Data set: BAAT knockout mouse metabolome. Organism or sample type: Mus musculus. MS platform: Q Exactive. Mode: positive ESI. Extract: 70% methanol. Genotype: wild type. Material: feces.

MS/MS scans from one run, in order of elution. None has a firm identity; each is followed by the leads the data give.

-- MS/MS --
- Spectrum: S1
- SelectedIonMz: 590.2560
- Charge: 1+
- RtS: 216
60.0446 <16> <C2H6NO+>
70.0652 <18> <C4H8N+>
83.0604 <5> <C4H7N2+>
84.0807 <5> <C5H10N+>
93.0443 <5> <C5H5N2+>
110.0712 <100> <C5H8N3+>
139.0503 <4>
181.0604 <5> <C8H9N2O3+>
199.0710 <6> <C8H11N2O4+>
303.1440 <9>
425.1770 <10> <C17H25N6O7+>
537.4456 <3>
590.2557 <19> <C26H36N7O9+ (precursor)>
Result: C26H36N7O9+; most likely C26H35N7O9 as [M+H]+. No structure assigned. Likely class: Polypeptides. Estimated probability 0.90.
Candidates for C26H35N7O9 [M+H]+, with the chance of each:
  CC(NC(=O)C(NC(=O)C(N)CC(=O)O)C(C)O)C(=O)NC(Cc1cnc[nH]1)C(=O)NC(Cc1ccccc1)C(=O)O (in silico) (4%)
  CC(NC(=O)C(CCC(=O)O)NC(=O)C(N)CO)C(=O)NC(Cc1cnc[nH]1)C(=O)NC(Cc1ccccc1)C(=O)O (in silico) (3%)
  CC(NC(=O)C(CO)NC(=O)C(N)CCC(=O)O)C(=O)NC(Cc1cnc[nH]1)C(=O)NC(Cc1ccccc1)C(=O)O (in silico) (3%)
  none of these (90%)

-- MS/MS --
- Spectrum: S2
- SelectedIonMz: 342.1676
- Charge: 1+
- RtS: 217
57.0700 <6> <C4H9+>
60.0812 <12> <C3H10N+>
85.0649 <8> <C5H9O+>
86.0962 <41> <C5H12N+>
104.1069 <100> <C5H14NO+>
125.0001 <19> <C2H6O4P+>
133.8686 <6>
159.1017 <10> <C8H15O3+>
184.0730 <70> <C5H15NO4P+>
342.1667 <33> <C13H29NO7P+ (precursor)>
Result: Tentatively the lipid LPC 5:0 (C13H28NO7P, [M+H]+). Estimated probability 0.53.

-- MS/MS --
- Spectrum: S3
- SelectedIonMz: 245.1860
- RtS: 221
85.0395 <39> <C3H5N2O+>
86.0963 <100> <C5H12N+>
91.0677 <10>
148.9780 <8>
227.0841 <21>
241.7493 <6>
245.1885 <8> <C12H25N2O3+ (precursor)>
Result: Tentative composition C12H25N2O3+. Likely class: Carboxylic acids and derivatives. Estimated probability 0.72.
Candidates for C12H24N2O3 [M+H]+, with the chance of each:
  Leucylleucine, CC(C)CC(N)C(=O)NC(CC(C)C)C(=O)O (7%)
  H-Leu-Ile-OH, CCC(C)C(NC(=O)C(N)CC(C)C)C(=O)O (4%)
  H-Ile-Leu-OH, CCC(C)C(N)C(=O)NC(CC(C)C)C(=O)O (3%)
  CCN(CC)CCC(=O)NC(C(=O)O)C(C)C (in silico) (3%)
  none of these (83%)

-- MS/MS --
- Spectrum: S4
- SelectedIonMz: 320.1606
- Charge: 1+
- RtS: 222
61.0603 <3>
70.0651 <100> <C4H8N+>
86.0962 <5> <C5H12N+>
120.0808 <4> <C8H10N+>
125.9061 <3>
127.0866 <51> <C6H11N2O+>
155.0813 <29> <C7H11N2O2+>
194.0752 <4>
263.1379 <9> <C14H19N2O3+>
268.9070 <4>
320.1570 <8> <C16H22N3O4+ (precursor)>
Result: [M+H]+ of C16H21N3O4; probably Gly-Pro-Phe, NCC(=O)N1CCCC1C(=O)NC(Cc1ccccc1)C(=O)O or a near isomer. Estimated probability 0.78.
Candidates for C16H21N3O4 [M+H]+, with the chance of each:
  Gly-Pro-Phe, NCC(=O)N1CCCC1C(=O)NC(Cc1ccccc1)C(=O)O (78%)
  none of these (22%)

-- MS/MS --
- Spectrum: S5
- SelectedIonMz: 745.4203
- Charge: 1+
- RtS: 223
60.0444 <4>
69.0699 <5> <C5H9+>
70.0651 <41> <C4H8N+>
72.0806 <9> <C4H10N+>
84.0443 <4>
84.0806 <3>
86.0963 <100> <C5H12N+>
112.0869 <12> <C5H10N3+>
115.0865 <13> <C5H11N2O+>
130.0496 <6> <C5H8NO3+>
147.0761 <4> <C5H11N2O3+>
211.1550 <7> <C10H19N4O+>
225.1233 <5> <C11H17N2O3+>
253.1657 <10> <C12H21N4O2+>
745.4182 <57> <C31H57N10O11+ (precursor)>
Result: Tentative composition C31H57N10O11+. Estimated probability 0.57.

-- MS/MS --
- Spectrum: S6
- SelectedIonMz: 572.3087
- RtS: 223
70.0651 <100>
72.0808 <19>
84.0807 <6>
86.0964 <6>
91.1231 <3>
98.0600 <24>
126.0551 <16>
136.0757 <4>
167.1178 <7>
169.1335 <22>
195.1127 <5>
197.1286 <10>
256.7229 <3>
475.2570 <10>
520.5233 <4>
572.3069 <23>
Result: Formula candidates: C32H43N3NaO5+ (89% of fragment height). Low-mass fragments fit 169.1335 C9H17N2O+, 167.1178 C9H15N2O+, 126.0551 C6H8NO2+, 98.0600 C5H8NO+, 86.0964 C5H12N+, 84.0807 C5H10N+, 72.0808 C4H10N+, 70.0651 C4H8N+.

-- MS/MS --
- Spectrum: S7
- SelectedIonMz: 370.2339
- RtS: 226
70.0651 <10> <C4H8N+>
95.0603 <15> <C5H7N2+>
110.0711 <100> <C5H8N3+>
115.1464 <7>
156.0770 <11> <C6H10N3O2+>
324.2285 <16> <C17H30N3O3+>
370.2331 <77> <C18H32N3O5+ (precursor)>
Result: Tentative composition C18H32N3O5+. Estimated probability 0.84.

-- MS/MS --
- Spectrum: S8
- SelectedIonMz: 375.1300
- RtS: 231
57.0336 <18> <C3H5O+>
57.9833 <5>
58.8960 <5>
61.0287 <7> <C2H5O2+>
63.0377 <6>
70.0652 <11> <C4H8N+>
70.9937 <7>
73.0283 <18> <C3H5O2+>
85.0283 <23> <C4H5O2+>
86.0964 <19> <C5H12N+>
97.0283 <34> <C5H5O2+>
115.0390 <11> <C5H7O3+>
130.9287 <6>
132.1014 <6>
172.0867 <33> <C10H10N3+>
182.0697 <7>
186.1029 <8> <C11H12N3+>
214.0973 <13> <C12H12N3O+>
216.0766 <14> <C11H10N3O2+>
243.0874 <59> <C12H11N4O2+>
273.2537 <9>
285.0966 <22>
298.8562 <7>
339.1104 <9>
357.1194 <35> <C17H17N4O5+>
375.1292 <100> <C17H19N4O6+ (precursor)>
Result: C17H19N4O6+; most likely C17H18N4O6 as [M+H]+. No structure assigned. Estimated probability 0.96.
Candidates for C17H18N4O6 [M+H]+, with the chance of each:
  Vitamin B2 aldehyde, Cc1cc2nc3c(=O)[nH]c(=O)nc-3n(CC(O)C(O)C(O)C=O)c2cc1C (30%)
  Cc1cc2nc3c(=O)[nH]c(=O)nc-3n(CC3OC(O)C(O)C3O)c2cc1C (14%)
  none of these (56%)

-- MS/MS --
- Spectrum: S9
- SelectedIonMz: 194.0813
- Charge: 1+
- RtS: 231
58.0653 <11> <C3H8N+>
59.0493 <16> <C3H7O+>
60.0526 <3>
76.0392 <100> <C2H6NO2+>
88.0390 <3>
91.0654 <19>
107.0491 <8> <C7H7O+>
120.0805 <4>
135.0439 <44> <C8H7O2+>
149.0597 <7> <C9H9O2+>
181.0051 <3>
Result: [M+H]+ of C10H11NO3, probably Phenylacetylglycine, O=C(O)CNC(=O)Cc1ccccc1. Estimated probability 0.85.
Candidates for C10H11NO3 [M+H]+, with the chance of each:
  Phenylacetylglycine, O=C(O)CNC(=O)Cc1ccccc1 (85%)
  none of these (15%)

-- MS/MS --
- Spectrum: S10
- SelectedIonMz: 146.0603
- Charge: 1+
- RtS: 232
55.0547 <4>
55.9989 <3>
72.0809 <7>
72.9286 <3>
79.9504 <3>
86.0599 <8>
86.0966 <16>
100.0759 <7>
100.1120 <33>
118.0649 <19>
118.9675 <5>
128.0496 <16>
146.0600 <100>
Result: The ion is C9H8NO+.

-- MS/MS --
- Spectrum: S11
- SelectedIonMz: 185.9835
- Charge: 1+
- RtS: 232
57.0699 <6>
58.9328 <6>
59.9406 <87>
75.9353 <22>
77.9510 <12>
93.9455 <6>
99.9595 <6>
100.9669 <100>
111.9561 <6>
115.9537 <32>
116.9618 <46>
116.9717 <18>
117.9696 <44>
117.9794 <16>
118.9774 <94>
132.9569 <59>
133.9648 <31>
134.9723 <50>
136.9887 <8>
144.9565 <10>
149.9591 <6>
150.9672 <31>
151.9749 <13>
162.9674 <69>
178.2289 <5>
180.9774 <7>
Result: Likely inorganic or metal-containing ion. Estimated probability 0.80.

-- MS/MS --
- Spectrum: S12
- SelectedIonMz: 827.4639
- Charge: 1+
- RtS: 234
65.9196 <4>
70.0651 <100> <C4H8N+>
72.0807 <14> <C4H10N+>
84.0806 <9> <C5H10N+>
86.0963 <4> <C5H12N+>
110.0713 <10> <C5H8N3+>
115.0861 <4> <C5H11N2O+>
141.0653 <5> <C6H9N2O2+>
141.1022 <24> <C7H13N2O+>
143.1183 <4>
169.0970 <17> <C8H13N2O2+>
186.0871 <9> <C7H12N3O3+>
212.1040 <5>
226.1175 <9>
283.1395 <6>
354.1748 <6> <C14H28NO9+>
522.2668 <6>
621.3274 <6>
641.3564 <8> <C23H49N10O11+>
729.6238 <5>
Result: Tentative composition C36H63N10O12+. Estimated probability 0.59.

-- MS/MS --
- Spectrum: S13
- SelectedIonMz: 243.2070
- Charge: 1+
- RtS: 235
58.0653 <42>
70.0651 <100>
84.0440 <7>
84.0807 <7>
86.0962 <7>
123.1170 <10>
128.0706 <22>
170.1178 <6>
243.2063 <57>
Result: Formula candidates: C13H27N2O2+ (100% of fragment height). Top candidate: [M+H]+ of C13H26N2O2. Assuming C13H27N2O2+: peaks explained: 170.1178 C9H16NO2+, 128.0706 C6H10NO2+, 123.1170 C9H15+, 86.0962 C5H12N+, 84.0807 C5H10N+, 84.0440 C4H6NO+, 70.0651 C4H8N+, 58.0653 C3H8N+.

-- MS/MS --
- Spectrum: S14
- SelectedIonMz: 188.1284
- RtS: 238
51.9070 <4>
55.0544 <29> <C4H7+>
57.0704 <6> <C4H9+>
58.0653 <5> <C3H8N+>
66.0762 <5>
67.0541 <11> <C5H7+>
72.0444 <5> <C3H6NO+>
79.0541 <16> <C6H7+>
81.0696 <6> <C6H9+>
83.0854 <32> <C6H11+>
86.0600 <8> <C4H8NO+>
93.0698 <11> <C7H9+>
97.1010 <36> <C7H13+>
107.0852 <32> <C8H11+>
109.1013 <5> <C8H13+>
124.1117 <9> <C8H14N+>
125.0959 <35> <C8H13O+>
129.1022 <9>
135.0803 <18> <C9H11O+>
142.1228 <15> <C8H16NO+>
153.0908 <15> <C9H13O2+>
170.1171 <100> <C9H16NO2+>
Result: Tentatively 9-amino-9-oxononanoic acid, NC(=O)CCCCCCCC(=O)O (C9H17NO3, [M+H]+). Estimated probability 0.51.
Candidates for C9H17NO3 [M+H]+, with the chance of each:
  9-amino-9-oxononanoic acid, NC(=O)CCCCCCCC(=O)O (51%)
  8-amino-7-oxononanoic acid, CC(N)C(=O)CCCCCC(=O)O (7%)
  8-amino-2-methyl-8-oxooctanoic acid, CC(CCCCCC(N)=O)C(=O)O (5%)
  none of these (37%)

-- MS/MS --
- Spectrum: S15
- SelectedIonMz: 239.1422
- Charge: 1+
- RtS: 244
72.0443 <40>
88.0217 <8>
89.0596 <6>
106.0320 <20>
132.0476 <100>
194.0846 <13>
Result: Formula candidates: C9H23N2O3S+ (59% of fragment height). Precursor loses C2H7N to 194.0846. Low-mass fragments fit 89.0596 C4H9O2+.

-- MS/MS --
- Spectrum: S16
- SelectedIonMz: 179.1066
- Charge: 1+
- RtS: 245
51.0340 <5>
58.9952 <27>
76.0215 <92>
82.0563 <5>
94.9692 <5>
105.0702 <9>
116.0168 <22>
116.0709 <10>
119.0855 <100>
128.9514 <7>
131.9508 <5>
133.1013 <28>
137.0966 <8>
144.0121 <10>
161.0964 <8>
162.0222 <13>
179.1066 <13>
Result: C11H15O2+; most likely C11H14O2 as [M+H]+. No structure assigned. Much of the strong signal is not assigned to this ion.
